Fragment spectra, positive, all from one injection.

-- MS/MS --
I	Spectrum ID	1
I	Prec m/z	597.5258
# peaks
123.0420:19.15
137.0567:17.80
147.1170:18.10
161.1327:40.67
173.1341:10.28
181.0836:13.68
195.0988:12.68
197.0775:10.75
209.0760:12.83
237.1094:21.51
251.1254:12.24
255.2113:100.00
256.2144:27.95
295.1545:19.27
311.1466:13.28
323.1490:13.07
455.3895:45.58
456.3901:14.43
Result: Low-mass fragments fit 161.1327 C12H17+, 147.1170 C11H15+. tR 747 s.

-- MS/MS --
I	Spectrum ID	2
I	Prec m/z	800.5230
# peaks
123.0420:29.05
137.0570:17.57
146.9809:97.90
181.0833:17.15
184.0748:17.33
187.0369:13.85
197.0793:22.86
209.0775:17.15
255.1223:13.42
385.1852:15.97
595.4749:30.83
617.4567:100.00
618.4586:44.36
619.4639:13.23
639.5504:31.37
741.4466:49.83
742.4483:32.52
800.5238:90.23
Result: Precursor loses C3H9N to 741.4466. tR 731 s.

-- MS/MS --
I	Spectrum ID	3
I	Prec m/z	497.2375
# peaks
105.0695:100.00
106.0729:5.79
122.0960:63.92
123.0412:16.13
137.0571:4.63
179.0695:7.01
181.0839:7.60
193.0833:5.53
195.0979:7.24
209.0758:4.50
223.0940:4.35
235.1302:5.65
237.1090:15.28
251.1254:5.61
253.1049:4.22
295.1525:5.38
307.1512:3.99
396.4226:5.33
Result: Low-mass fragments fit 122.0960 C8H12N+, 105.0695 C8H9+. tR 722 s.

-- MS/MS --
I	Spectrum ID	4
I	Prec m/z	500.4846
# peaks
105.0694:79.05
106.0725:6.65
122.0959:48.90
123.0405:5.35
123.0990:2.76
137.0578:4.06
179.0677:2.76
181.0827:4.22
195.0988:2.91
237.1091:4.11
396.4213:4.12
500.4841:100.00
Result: Candidate ion formulas, none certain: C34H62NO+ (score 0.28, explains 47%). tR 718 s.

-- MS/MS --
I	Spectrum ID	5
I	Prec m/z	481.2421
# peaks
121.0634:27.05
123.0407:66.85 C5H8NaO2+
179.0676:38.65 C8H12NaO3+
181.0838:41.87
193.0831:46.85 C9H14NaO3+
195.0986:31.86 C9H16NaO3+
209.0762:25.32 C9H14NaO4+
223.0951:28.59
237.1097:100.00
251.1253:24.87
253.1049:25.44
265.1060:32.81
277.1413:35.18
293.1342:25.39 C14H22NaO5+
295.1518:36.21
479.2340:26.10
479.2657:33.98
481.2463:32.25
Result: Ion formula probably C23H38NaO9+. A better scan would help confirm this. (p = 0.74). tR 739 s.

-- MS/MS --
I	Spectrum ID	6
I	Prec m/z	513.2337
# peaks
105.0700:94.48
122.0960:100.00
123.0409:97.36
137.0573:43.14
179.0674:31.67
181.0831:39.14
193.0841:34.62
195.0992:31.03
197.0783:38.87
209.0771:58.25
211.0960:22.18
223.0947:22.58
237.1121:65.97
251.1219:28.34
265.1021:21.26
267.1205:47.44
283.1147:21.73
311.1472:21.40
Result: Low-mass fragments fit 122.0960 C8H12N+, 105.0700 C8H9+. tR 743 s.

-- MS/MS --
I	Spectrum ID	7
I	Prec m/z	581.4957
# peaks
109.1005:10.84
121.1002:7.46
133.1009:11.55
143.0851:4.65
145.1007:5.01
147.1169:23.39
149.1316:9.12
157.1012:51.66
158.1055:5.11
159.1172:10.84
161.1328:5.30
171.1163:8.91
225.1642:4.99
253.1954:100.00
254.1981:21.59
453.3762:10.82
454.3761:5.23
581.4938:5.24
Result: Low-mass fragments fit 157.1012 C12H13+, 147.1169 C11H15+, 145.1007 C11H13+, 133.1009 C10H13+. tR 712 s.

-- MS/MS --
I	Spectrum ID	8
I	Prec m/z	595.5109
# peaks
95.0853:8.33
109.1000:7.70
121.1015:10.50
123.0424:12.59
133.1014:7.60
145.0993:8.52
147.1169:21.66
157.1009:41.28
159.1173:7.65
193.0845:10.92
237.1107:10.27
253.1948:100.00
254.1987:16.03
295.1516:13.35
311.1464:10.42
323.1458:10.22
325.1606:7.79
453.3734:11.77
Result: Low-mass fragments fit 157.1009 C12H13+, 147.1169 C11H15+, 133.1014 C10H13+, 121.1015 C9H13+, 95.0853 C7H11+. tR 728 s.

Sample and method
Source given for the study: food metagenome
MS platform: maXis
This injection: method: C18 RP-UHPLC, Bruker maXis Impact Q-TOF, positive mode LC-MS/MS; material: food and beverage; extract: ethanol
Project: Global Foodomics dataset 3500
Accession: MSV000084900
